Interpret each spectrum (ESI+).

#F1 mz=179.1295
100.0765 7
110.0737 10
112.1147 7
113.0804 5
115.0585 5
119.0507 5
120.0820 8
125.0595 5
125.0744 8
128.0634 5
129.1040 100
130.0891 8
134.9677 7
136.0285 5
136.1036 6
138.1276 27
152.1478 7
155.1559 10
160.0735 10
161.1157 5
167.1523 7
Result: By mass alone: 138.1276 C9H16N+, 120.0820 C8H10N+, 100.0765 C5H10NO+. tR 145 s.

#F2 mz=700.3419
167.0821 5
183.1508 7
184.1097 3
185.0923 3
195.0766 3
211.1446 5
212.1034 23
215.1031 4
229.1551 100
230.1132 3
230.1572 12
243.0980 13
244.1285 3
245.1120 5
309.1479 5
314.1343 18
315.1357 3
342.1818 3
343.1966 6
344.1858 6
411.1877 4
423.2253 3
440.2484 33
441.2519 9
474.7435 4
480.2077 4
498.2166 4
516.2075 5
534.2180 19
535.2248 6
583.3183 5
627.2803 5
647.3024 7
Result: Unknown. tR 328 s.

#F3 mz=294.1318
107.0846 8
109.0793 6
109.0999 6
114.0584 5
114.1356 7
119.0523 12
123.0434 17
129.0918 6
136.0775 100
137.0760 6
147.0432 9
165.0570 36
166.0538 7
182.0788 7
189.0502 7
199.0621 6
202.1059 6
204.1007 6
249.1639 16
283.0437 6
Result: Composition C15H20NO5+; not identified further. This scan alone may not settle the call. Much of the strong signal is not assigned to this ion. tR 443 s.

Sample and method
Organism: Cutibacterium acnes
MS platform: maXis
This injection: treatment: monoculture; setting: anaerobic culture; medium: BHI liquid medium; material: culture supernatant XAD16 extract; method: C18 reversed phase, ESI positive, maXis Q-TOF; strain: KPA171202
Title: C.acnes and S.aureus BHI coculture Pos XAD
